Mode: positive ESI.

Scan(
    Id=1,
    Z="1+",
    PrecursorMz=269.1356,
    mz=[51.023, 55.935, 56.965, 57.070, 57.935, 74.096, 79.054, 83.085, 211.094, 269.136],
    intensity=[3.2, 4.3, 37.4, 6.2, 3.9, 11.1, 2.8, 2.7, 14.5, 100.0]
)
Low-mass fragments fit 83.085 C6H11+, 79.054 C6H7+, 74.096 C4H12N+, 57.070 C4H9+, 51.023 C4H3+. No formula scored well. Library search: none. RT 275 s.

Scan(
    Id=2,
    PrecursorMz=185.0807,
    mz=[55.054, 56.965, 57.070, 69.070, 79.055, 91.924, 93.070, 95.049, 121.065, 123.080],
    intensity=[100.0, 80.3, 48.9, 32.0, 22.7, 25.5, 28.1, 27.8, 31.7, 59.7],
    annotation=["C4H7+", "", "C4H9+", "C5H9+", "C6H7+", "", "C7H9+", "C6H7O+", "C8H9O+", "C8H11O+"]
)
Ion C9H13O4+, likely [M+H]+ of C9H12O4; structure open. RT 316 s.

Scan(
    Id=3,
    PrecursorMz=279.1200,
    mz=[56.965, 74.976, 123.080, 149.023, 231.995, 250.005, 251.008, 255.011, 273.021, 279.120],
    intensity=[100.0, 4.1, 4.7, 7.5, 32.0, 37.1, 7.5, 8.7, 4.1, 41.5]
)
Tentative composition C13H20NaO5+. Another ion of the same compound would help confirm this. Some main peaks are unassigned, so the spectrum may be mixed. RT 377 s.

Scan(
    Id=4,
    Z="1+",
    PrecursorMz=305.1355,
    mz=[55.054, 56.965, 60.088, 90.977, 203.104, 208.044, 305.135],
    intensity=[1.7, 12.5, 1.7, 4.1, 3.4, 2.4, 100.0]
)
Tentative composition C15H22NaO5+. RT 377 s.

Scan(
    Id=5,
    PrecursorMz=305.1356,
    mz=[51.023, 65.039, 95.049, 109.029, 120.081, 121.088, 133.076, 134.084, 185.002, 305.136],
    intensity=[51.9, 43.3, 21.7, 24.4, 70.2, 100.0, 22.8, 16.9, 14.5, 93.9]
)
Low-mass fragments fit 133.076 C8H9N2+, 120.081 C8H10N+, 109.029 C6H5O2+, 95.049 C6H7O+, 65.039 C5H5+, 51.023 C4H3+. Often a marker: 120.081 (phenylalanine immonium); isomers are possible. Tentative formulas, best first: C13H17N6O3+ (score 0.28, explains 90%). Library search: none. RT 453 s.

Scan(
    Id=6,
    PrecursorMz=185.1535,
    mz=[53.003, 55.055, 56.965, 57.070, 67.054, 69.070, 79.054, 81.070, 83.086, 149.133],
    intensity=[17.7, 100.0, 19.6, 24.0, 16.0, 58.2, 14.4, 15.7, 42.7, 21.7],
    annotation=["C3HO+", "C4H7+", "", "C4H9+", "C5H7+", "C5H9+", "C6H7+", "C6H9+", "C6H11+", "C11H17+"]
)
[M+H]+ of C11H20O2; a weak lead is delta-Undecalactone, CCCCCCC1CCCC(=O)O1 or something close to it. RT 519 s.
Candidates for C11H20O2 [M+H]+, with the chance of each: delta-Undecalactone, CCCCCCC1CCCC(=O)O1 0.21; 3,7-dimethyloct-6-en-1-yl formate, CC(C)=CCCC(C)CCOC=O 0.03; gamma-Undecalactone, CCCCCCCC1CCC(=O)O1 0.03; something else 0.73

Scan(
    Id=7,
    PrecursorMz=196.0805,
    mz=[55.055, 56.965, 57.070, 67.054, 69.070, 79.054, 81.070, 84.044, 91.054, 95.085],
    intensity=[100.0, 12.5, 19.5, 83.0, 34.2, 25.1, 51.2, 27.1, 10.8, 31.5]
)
Low-mass fragments fit 95.085 C7H11+, 91.054 C7H7+, 84.044 C4H6NO+, 81.070 C6H9+, 79.054 C6H7+, 69.070 C5H9+, 67.054 C5H7+, 57.070 C4H9+, 55.055 C4H7+. Often a marker: 84.044 (glutamate or glutamine fragment); isomers are possible. Tentative formulas, best first: C6H14NO6+ (score 0.31, explains 79%). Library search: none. RT 545 s.

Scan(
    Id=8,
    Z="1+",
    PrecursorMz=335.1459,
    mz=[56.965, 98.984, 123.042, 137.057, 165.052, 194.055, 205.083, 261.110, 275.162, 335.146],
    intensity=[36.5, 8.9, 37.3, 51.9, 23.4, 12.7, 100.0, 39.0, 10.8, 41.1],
    annotation=["", "", "C5H8NaO2+", "C6H10NaO2+", "C7H10NaO3+", "", "C10H14NaO3+", "C13H18NaO4+", "", "C16H24NaO6+ (precursor)"]
)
Tentative composition C16H24NaO6+. RT 577 s.

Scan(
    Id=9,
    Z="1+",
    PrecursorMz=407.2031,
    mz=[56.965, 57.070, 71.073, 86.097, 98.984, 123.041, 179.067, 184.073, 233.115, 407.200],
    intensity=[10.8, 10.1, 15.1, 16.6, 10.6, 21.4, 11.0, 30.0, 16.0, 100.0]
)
Low-mass fragments fit 86.097 C5H12N+, 57.070 C4H9+. No formula scored well. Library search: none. RT 605 s.

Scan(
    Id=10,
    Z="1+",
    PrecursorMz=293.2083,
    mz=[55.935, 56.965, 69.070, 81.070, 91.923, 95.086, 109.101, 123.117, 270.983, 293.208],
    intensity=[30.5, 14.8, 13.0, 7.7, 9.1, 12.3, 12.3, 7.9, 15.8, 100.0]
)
Low-mass fragments fit 123.117 C9H15+, 109.101 C8H13+, 95.086 C7H11+, 81.070 C6H9+, 69.070 C5H9+. No formula scored well. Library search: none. RT 702 s.

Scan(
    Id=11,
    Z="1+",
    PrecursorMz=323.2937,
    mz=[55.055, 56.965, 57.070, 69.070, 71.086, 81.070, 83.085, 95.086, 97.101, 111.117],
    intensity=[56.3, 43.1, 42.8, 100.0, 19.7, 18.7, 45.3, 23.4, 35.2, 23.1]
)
Low-mass fragments fit 111.117 C8H15+, 97.101 C7H13+, 95.086 C7H11+, 83.085 C6H11+, 81.070 C6H9+, 71.086 C5H11+, 69.070 C5H9+, 57.070 C4H9+, 55.055 C4H7+. No formula scored well. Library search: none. RT 856 s.

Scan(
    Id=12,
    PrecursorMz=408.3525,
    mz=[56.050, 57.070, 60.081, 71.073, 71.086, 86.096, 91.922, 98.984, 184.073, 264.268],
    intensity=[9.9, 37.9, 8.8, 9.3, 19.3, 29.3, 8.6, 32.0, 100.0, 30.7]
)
Low-mass fragments fit 86.096 C5H12N+, 71.086 C5H11+, 60.081 C3H10N+, 57.070 C4H9+, 56.050 C3H6N+. No formula scored well. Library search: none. RT 863 s.

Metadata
Organism: Homo sapiens
Instrument: Q Exactive
Study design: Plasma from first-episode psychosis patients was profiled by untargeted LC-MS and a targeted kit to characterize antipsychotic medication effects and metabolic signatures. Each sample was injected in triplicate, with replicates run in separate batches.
Clinical group: first episode psychosis
Material: plasma
Project: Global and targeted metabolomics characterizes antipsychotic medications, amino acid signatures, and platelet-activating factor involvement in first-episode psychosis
